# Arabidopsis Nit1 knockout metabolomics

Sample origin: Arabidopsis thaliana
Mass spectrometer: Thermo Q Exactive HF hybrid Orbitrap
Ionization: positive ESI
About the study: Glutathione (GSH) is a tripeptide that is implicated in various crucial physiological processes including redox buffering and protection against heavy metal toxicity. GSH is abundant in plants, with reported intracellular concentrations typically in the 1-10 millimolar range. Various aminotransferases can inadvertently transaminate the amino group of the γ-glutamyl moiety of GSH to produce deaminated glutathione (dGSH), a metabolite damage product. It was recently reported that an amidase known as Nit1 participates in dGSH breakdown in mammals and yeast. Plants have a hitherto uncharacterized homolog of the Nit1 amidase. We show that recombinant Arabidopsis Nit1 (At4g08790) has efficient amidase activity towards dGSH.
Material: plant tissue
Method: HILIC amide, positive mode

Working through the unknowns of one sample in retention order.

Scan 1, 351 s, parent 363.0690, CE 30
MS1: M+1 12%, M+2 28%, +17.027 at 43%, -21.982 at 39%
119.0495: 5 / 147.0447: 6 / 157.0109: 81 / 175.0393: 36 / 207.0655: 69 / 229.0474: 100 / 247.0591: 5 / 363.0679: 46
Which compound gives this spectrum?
[M+Na]+ of C15H16O9, probably Sinapoyl malate, COc1cc(C=CC(=O)OC(CC(=O)O)C(=O)O)cc(OC)c1O. Class: Cinnamic acids and derivatives. Confidence 0.83.
Fragment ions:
- m/z 363.0679 C15H16NaO9+ (precursor)
- m/z 229.0474 C11H10NaO4+ loss of C4H6O5
- m/z 207.0655 C11H11O4+ (piece *C(=O)C=Cc1cc(OC)c(O)c(OC)c1)
- m/z 175.0393 C10H7O3+ loss of C5H9NaO6
- m/z 157.0109 C4H6NaO5+
- m/z 147.0447 C9H7O2+ coumaroyl acylium
- m/z 119.0495 C8H7O+
Ranked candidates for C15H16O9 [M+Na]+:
- Sinapoyl malate, COc1cc(C=CC(=O)OC(CC(=O)O)C(=O)O)cc(OC)c1O: 83%
- none of these: 17%

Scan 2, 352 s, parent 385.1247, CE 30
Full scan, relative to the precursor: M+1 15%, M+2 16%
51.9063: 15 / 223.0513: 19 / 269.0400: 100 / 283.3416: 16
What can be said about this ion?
The ion is C17H23N2O6S+. The selected precursor is its M+2 isotope peak.

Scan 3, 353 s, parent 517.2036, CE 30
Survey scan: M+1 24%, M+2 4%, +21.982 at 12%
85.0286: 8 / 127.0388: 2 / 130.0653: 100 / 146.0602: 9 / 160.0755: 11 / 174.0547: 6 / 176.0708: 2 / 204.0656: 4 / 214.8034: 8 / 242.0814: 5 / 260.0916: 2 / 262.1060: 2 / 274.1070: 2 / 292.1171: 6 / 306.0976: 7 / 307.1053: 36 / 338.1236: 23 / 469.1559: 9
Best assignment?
[M+NH4]+ of C22H29NO12; a weak lead is O=C(O)Cc1cn(C2OC(CO)C(O)C(O)C2OC2OC(CO)C(O)C(O)C2O)c2ccccc12 or something close to it. Confidence 0.68.
Fragment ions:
- m/z 338.1236 C16H20NO7+ loss of C6H13NO5
- m/z 307.1053 C15H17NO6+•
- m/z 306.0976 C15H16NO6+
- m/z 242.0814 C14H12NO3+
- m/z 204.0656 C11H10NO3+
- m/z 174.0547 C10H8NO2+
- m/z 160.0755 C10H10NO+
- m/z 146.0602 C9H8NO+
- m/z 130.0653 C9H8N+
- m/z 85.0286 C4H5O2+

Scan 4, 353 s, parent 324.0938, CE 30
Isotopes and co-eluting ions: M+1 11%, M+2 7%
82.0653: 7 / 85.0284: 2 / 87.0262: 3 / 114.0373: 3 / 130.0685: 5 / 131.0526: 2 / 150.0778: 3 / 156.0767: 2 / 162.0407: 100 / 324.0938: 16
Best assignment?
Tentative composition C12H22NO5S2+. Confidence 0.84.
Fragment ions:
- m/z 324.0938 C12H22NO5S2+ (precursor)
- m/z 162.0407 C6H12NS2+ loss of C6H10O5
- m/z 130.0685 C6H12NS+ loss of C6H10O5S
- m/z 82.0653 C5H8N+

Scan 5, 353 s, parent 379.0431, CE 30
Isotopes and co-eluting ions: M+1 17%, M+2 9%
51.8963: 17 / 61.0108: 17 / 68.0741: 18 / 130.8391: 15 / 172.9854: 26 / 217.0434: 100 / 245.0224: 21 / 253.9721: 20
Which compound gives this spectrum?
Tentative formulas, best first: C10H18N2NaO8P2+ (59% of fragment height). If right, neutral C10H18N2O8P2, [M+Na]+.

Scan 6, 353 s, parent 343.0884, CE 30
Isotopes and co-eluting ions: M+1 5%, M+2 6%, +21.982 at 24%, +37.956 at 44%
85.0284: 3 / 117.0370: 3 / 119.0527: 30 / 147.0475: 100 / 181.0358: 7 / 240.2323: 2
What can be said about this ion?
Tentative formulas, best first: C12H23O7S2+ (90% of fragment height).

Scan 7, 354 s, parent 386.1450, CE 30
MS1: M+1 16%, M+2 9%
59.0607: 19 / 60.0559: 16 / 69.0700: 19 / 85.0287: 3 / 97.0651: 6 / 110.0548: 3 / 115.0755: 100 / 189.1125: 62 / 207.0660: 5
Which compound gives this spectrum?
The ion is C17H24NO9+. This scan alone may not settle the call. Confidence 0.93.
Fragment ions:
- m/z 207.0660 C11H11O4+ loss of C6H13NO5
- m/z 189.1125 C9H17O4+ loss of C8H7NO5
- m/z 115.0755 C6H11O2+
- m/z 97.0651 C6H9O+
- m/z 69.0700 C5H9+

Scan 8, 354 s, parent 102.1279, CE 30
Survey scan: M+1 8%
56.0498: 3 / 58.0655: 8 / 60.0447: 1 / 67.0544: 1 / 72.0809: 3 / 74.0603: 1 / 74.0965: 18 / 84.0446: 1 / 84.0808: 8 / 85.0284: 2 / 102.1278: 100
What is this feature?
[M+H]+ of C6H15N; best candidate, uncertain: Triethylamine, CCN(CC)CC. Class: Organonitrogen compounds. Confidence 0.52.
Fragment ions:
- m/z 102.1278 C6H16N+ (precursor)
- m/z 74.0965 C4H12N+ loss of C2H4
- m/z 72.0809 C4H10N+ loss of C2H6
- m/z 58.0655 C3H8N+ loss of C3H8
Ranked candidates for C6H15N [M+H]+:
- Triethylamine, CCN(CC)CC: 52%
- none of these: 48%

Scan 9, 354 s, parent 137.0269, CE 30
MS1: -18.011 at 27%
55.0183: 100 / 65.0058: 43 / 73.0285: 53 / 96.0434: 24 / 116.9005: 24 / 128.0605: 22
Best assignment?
[M+H]+ of C4H8O3S; best candidate, uncertain: 3-methylsulfinylpropanoic acid, C[S+]([O-])CCC(=O)O. Class: Sulfoxides. Confidence 0.69.
Fragment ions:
- m/z 73.0285 C3H5O2+ loss of CH4OS
- m/z 65.0058 CH5OS+ loss of C3H4O2
- m/z 55.0183 C3H3O+ loss of CH6O2S
Ranked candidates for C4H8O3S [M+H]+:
- 3-methylsulfinylpropanoic acid, C[S+]([O-])CCC(=O)O: 69%
- none of these: 31%

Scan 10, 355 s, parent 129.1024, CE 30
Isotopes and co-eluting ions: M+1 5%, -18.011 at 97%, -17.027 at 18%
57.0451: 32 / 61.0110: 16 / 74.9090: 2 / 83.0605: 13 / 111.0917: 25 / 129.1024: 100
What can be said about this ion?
C6H13N2O+; most likely C6H12N2O as [M+H]+. No structure assigned. Confidence 0.71.
Fragment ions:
- m/z 129.1024 C6H13N2O+ (precursor)
- m/z 111.0917 C6H11N2+ loss of H2O
- m/z 83.0605 C4H7N2+ loss of C2H6O
- m/z 57.0451 C2H5N2+ loss of C4H8O

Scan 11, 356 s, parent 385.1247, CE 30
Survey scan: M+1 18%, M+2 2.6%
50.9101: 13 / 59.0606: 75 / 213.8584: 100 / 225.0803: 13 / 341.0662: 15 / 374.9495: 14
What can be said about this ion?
The ion is C17H23N2O6S+. The selected precursor is its M+2 isotope peak.

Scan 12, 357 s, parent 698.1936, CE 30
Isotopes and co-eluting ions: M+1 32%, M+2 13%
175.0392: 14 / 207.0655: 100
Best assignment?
C30H36NO18+; most likely C30H32O18 as [M+NH4]+. No structure assigned. Confidence 0.87.
Fragment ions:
- m/z 207.0655 C11H11O4+
- m/z 175.0392 C10H7O3+

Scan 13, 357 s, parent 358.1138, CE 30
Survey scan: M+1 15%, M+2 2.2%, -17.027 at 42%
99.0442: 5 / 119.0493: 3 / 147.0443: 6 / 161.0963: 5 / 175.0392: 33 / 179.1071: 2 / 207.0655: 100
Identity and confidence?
[M+NH4]+ of C15H16O9; best candidate, uncertain: Sinapoyl malate, COc1cc(C=CC(=O)OC(CC(=O)O)C(=O)O)cc(OC)c1O. Class: Cinnamic acids and derivatives. Confidence 0.55.
Fragment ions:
- m/z 207.0655 C11H11O4+ loss of C4H9NO5
- m/z 175.0392 C10H7O3+ loss of C5H13NO6
- m/z 161.0963 C11H13O+ loss of C4H7NO8
- m/z 147.0443 C9H7O2+
- m/z 99.0442 C5H7O2+
Ranked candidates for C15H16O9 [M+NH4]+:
- Sinapoyl malate, COc1cc(C=CC(=O)OC(CC(=O)O)C(=O)O)cc(OC)c1O: 55%
- none of these: 45%

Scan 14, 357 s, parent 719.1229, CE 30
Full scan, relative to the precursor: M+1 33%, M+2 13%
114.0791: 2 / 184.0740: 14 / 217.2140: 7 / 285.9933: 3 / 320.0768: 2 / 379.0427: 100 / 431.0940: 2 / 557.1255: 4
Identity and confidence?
C30H32KO18+; most likely C30H32O18 as [M+K]+. No structure assigned. Another ion of the same compound would help confirm this. Confidence 0.81.
Fragment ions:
- m/z 379.0427 C15H16KO9+
- m/z 184.0740 C9H12O4+•

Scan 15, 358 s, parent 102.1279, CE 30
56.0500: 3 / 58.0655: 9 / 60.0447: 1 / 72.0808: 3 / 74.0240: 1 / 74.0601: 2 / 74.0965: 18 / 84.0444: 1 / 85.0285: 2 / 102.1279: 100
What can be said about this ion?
C6H16N+; most likely C6H15N as [M+H]+. No structure assigned. Class: Organonitrogen compounds. Confidence 0.89.
Fragment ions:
- m/z 102.1279 C6H16N+ (precursor)
- m/z 74.0965 C4H12N+ loss of C2H4
- m/z 72.0808 C4H10N+ loss of C2H6
- m/z 58.0655 C3H8N+ loss of C3H8
Ranked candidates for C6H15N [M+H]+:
- Triethylamine, CCN(CC)CC: 42%
- none of these: 58%

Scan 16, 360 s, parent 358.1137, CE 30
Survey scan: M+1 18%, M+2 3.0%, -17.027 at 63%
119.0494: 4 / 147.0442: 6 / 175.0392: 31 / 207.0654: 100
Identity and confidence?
[M+NH4]+ of C15H16O9; best candidate, uncertain: Sinapoyl malate, COc1cc(C=CC(=O)OC(CC(=O)O)C(=O)O)cc(OC)c1O. Class: Cinnamic acids and derivatives. Confidence 0.55.
Fragment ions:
- m/z 207.0654 C11H11O4+ loss of C4H9NO5
- m/z 175.0392 C10H7O3+ loss of C5H13NO6
- m/z 147.0442 C9H7O2+
- m/z 119.0494 C8H7O+
Ranked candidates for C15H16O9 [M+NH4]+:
- Sinapoyl malate, COc1cc(C=CC(=O)OC(CC(=O)O)C(=O)O)cc(OC)c1O: 55%
- none of these: 45%

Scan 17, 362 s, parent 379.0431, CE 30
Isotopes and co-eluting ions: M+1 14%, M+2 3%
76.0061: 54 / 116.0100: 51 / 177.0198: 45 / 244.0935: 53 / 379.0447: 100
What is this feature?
The ion is C15H16KO9+. Another ion of the same compound would help confirm this.

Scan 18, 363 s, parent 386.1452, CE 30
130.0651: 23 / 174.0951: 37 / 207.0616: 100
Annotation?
Tentative composition C17H24NO9+. Another ion of the same compound would help confirm this. Some main peaks are unassigned, so the spectrum may be mixed.

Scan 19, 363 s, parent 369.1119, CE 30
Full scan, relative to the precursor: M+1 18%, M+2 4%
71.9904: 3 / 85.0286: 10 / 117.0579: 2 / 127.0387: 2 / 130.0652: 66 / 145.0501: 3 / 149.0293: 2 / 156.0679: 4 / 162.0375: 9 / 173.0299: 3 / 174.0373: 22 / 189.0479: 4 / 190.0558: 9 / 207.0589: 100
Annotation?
[M+H]+ of C16H20N2O6S, probably 3-Indolylmethyldesulfoglucosinolate, OCC1OC(SC(Cc2c[nH]c3ccccc23)=NO)C(O)C(O)C1O. Confidence 0.78.
Fragment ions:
- m/z 207.0589 C10H11N2OS+ (piece *SC(Cc1c[nH]c2ccccc12)=NO)
- m/z 189.0479 C10H9N2S+ loss of C6H12O6
- m/z 174.0373 C10H8NS+ loss of C6H13NO6
- m/z 162.0375 C9H8NS+
- m/z 130.0652 C9H8N+ indolylmethyl (quinolinium)
- m/z 85.0286 C4H5O2+
Ranked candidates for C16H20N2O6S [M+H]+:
- 3-Indolylmethyldesulfoglucosinolate, OCC1OC(SC(Cc2c[nH]c3ccccc23)=NO)C(O)C(O)C1O: 78%
- none of these: 22%

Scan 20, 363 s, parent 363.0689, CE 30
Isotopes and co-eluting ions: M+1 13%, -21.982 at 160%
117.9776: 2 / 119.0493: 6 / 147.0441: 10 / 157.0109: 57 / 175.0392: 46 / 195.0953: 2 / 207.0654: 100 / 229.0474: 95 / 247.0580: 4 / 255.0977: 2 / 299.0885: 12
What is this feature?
[M+Na]+ of C15H16O9; best candidate, uncertain: Sinapoyl malate, COc1cc(C=CC(=O)OC(CC(=O)O)C(=O)O)cc(OC)c1O. Class: Cinnamic acids and derivatives. Confidence 0.68.
Fragment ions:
- m/z 229.0474 C11H10NaO4+ loss of C4H6O5
- m/z 207.0654 C11H11O4+ loss of C4H5NaO5
- m/z 175.0392 C10H7O3+ loss of C5H9NaO6
- m/z 157.0109 C4H6NaO5+
- m/z 147.0441 C9H7O2+
- m/z 119.0493 C8H7O+
Ranked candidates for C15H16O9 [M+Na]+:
- Sinapoyl malate, COc1cc(C=CC(=O)OC(CC(=O)O)C(=O)O)cc(OC)c1O: 68%
- none of these: 32%

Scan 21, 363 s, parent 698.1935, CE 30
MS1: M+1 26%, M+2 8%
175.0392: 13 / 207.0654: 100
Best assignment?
C30H36NO18+; most likely C30H32O18 as [M+NH4]+. No structure assigned. Confidence 0.87.
Fragment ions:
- m/z 207.0654 C11H11O4+
- m/z 175.0392 C10H7O3+

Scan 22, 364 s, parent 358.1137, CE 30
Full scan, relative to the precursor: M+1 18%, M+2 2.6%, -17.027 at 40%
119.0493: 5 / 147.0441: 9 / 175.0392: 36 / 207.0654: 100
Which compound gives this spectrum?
[M+NH4]+ of C15H16O9; best candidate, uncertain: Sinapoyl malate, COc1cc(C=CC(=O)OC(CC(=O)O)C(=O)O)cc(OC)c1O. Class: Cinnamic acids and derivatives. Confidence 0.55.
Fragment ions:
- m/z 207.0654 C11H11O4+ loss of C4H9NO5
- m/z 175.0392 C10H7O3+ loss of C5H13NO6
- m/z 147.0441 C9H7O2+
- m/z 119.0493 C8H7O+
Ranked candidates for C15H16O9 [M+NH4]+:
- Sinapoyl malate, COc1cc(C=CC(=O)OC(CC(=O)O)C(=O)O)cc(OC)c1O: 55%
- none of these: 45%
